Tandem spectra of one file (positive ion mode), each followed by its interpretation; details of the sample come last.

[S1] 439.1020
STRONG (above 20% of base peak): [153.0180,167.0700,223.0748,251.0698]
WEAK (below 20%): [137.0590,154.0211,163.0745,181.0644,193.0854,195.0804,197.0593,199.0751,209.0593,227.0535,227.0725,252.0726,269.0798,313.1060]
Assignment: Tentative composition C23H19O9+. RT = 9.2 min.
Fragment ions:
269.0798: C16H13O4+
251.0698: C16H11O3+
223.0748: C15H11O2+
209.0593: C14H9O2+
199.0751: C13H11O2+
197.0593: C13H9O2+
195.0804: C14H11O+
193.0854: C11H13O3+
181.0644: C13H9O+
167.0700: C9H11O3+
163.0745: C10H11O2+
153.0180: C7H5O4+

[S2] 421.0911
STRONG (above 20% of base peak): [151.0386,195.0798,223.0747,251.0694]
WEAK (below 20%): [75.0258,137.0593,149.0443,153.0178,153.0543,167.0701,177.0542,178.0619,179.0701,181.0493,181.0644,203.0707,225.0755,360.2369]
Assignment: Tentative composition C23H17O8+. RT = 9.2 min.
Fragment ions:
251.0694: C16H11O3+
223.0747: C15H11O2+
195.0798: C14H11O+
181.0644: C13H9O+
181.0493: C9H9O4+
153.0543: C8H9O3+
153.0178: C7H5O4+
151.0386: C8H7O3+
137.0593: C8H9O2+

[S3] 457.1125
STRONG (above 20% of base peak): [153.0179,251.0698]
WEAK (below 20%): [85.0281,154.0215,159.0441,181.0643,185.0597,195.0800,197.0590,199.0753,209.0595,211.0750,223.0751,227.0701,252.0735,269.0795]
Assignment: Ion C23H21O10+, likely [M+H]+ of C23H20O10; structure open. RT = 9.2 min.
Fragment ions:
251.0698: C16H11O3+
227.0701: C14H11O3+
223.0751: C15H11O2+
209.0595: C14H9O2+
199.0753: C13H11O2+
197.0590: C13H9O2+
195.0800: C14H11O+
181.0643: C13H9O+
153.0179: C7H5O4+
Candidates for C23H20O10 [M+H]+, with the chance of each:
O=C(OCC1OC(C2=CC(=O)c3ccccc3C2=O)CC(O)C1O)c1cc(O)c(O)c(O)c1 (in silico): 0.10
other: 0.90

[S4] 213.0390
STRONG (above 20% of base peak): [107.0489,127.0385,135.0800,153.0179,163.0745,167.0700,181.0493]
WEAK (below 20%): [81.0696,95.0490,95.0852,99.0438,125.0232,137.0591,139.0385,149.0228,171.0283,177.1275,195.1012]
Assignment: Tentative composition C9H9O6+. RT = 9.2 min

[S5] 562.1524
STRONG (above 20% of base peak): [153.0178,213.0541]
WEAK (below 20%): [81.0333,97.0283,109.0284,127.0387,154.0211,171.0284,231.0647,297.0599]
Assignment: Small ions: 171.0284 C7H7O5+, 127.0387 C6H7O3+, 97.0283 C5H5O2+. Tentative formulas, best first: C30H28NO8S+ 0.38. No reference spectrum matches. RT = 9.3 min

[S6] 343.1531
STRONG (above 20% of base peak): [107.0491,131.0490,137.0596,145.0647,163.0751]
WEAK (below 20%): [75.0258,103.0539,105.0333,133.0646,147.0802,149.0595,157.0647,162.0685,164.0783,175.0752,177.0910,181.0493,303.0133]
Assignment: Ion C20H23O5+, likely [M+H]+ of C20H22O5; structure open. RT = 9.3 min.
Fragment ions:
181.0493: C9H9O4+
177.0910: C11H13O2+
175.0752: C11H11O2+
163.0751: C10H11O2+
149.0595: C9H9O2+
147.0802: C10H11O+
145.0647: C10H9O+
137.0596: C8H9O2+
133.0646: C9H9O+
131.0490: C9H7O+
107.0491: C7H7O+

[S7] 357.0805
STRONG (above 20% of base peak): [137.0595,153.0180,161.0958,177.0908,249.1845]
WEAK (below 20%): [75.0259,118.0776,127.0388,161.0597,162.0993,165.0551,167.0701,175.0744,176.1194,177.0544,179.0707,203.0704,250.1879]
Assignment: Tentative composition C15H17O10+. RT = 9.4 min.
Fragment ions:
203.0704: C12H11O3+
177.0908: C11H13O2+
177.0544: C10H9O3+
175.0744: C11H11O2+
161.0958: C11H13O+
153.0180: C7H5O4+
137.0595: C8H9O2+
127.0388: C6H7O3+

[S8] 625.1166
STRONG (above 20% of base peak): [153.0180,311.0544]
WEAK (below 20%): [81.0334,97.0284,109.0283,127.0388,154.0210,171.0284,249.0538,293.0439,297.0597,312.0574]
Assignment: Small ions: 171.0284 C7H7O5+, 127.0388 C6H7O3+. Tentative formulas, best first: C30H25O15+ 0.33; C28H26NaO15+ 0.09. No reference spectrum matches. RT = 9.4 min

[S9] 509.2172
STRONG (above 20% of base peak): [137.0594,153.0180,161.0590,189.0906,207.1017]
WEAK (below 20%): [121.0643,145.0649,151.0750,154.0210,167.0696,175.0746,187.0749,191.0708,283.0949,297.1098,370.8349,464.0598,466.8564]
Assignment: Tentative composition C29H33O8+. This scan alone may not settle the call. RT = 9.4 min.
Fragment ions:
207.1017: C12H15O3+
191.0708: C11H11O3+
189.0906: C12H13O2+
187.0749: C12H11O2+
175.0746: C11H11O2+
167.0696: C9H11O3+
161.0590: C10H9O2+
153.0180: C7H5O4+
151.0750: C9H11O2+
145.0649: C10H9O+
137.0594: C8H9O2+
121.0643: C8H9O+

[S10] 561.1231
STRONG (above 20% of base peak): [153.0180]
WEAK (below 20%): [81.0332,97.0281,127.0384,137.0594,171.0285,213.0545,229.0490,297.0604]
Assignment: [M+H]+ of C26H24O14; probably O=C(OCC1OC(Oc2cc(O)cc(O)c2C(=O)c2ccc(O)cc2)C(O)C(O)C1O)c1cc(O)c(O)c(O)c1 or a near isomer. Likely class: Organooxygen compounds. RT = 9.5 min.
Fragment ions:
297.0604: C13H13O8+
229.0490: C13H9O4+
213.0545: C13H9O3+
171.0285: C7H7O5+
153.0180: C7H5O4+
137.0594: C8H9O2+
127.0384: C6H7O3+
97.0281: C5H5O2+
81.0332: C5H5O+
Candidates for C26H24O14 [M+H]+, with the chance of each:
O=C(OCC1OC(Oc2cc(O)cc(O)c2C(=O)c2ccc(O)cc2)C(O)C(O)C1O)c1cc(O)c(O)c(O)c1: 0.74
other: 0.26

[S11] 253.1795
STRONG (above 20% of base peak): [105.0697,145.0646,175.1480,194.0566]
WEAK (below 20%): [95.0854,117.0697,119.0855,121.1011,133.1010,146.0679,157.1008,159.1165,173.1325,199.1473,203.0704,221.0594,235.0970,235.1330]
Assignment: Composition C15H25O3+; not identified further. Much of the strong signal is not assigned to this ion. RT = 9.5 min

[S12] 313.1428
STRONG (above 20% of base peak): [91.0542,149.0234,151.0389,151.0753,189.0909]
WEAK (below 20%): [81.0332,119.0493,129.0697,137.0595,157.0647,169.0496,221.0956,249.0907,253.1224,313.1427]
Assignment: Ion C19H21O4+, likely [M+H]+ of C19H20O4; structure open. This scan alone may not settle the call. RT = 9.5 min.
Fragment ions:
313.1427: C19H21O4+ precursor
253.1224: C17H17O2+
249.0907: C17H13O2+
221.0956: C16H13O+
189.0909: C12H13O2+
157.0647: C11H9O+
151.0753: C9H11O2+
151.0389: C8H7O3+
149.0234: C8H5O3+
137.0595: C8H9O2+
91.0542: C7H7+

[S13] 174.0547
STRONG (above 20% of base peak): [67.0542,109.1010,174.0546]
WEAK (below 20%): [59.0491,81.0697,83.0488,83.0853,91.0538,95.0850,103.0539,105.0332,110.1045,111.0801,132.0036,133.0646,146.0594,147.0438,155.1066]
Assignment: Tentative composition C10H8NO2+. RT = 9.6 min

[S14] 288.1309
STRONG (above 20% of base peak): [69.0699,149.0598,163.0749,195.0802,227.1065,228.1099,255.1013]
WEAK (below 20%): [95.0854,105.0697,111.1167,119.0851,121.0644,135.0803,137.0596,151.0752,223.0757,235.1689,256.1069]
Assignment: [M+H]+ of C17H18O4, probably Diphenolic acid, CC(CCC(=O)O)(c1ccc(O)cc1)c1ccc(O)cc1. The selected precursor is its M+1 isotope peak. RT = 9.6 min

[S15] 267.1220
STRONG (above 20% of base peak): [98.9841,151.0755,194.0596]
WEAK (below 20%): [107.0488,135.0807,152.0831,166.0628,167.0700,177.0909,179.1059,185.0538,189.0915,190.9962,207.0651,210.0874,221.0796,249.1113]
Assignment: Composition C14H19O5+; not identified further. This scan alone may not settle the call. Much of the strong signal is not assigned to this ion. RT = 9.6 min

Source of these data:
The study covers: Aspergillaceae sp., Meruliaceae sp.
Instrument: Q Exactive Plus
Material: unwetted wood shavings
Extract: 50/50 methanol/water
Title: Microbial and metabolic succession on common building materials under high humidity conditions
Keywords: metabolomics, built environment, wood
MassIVE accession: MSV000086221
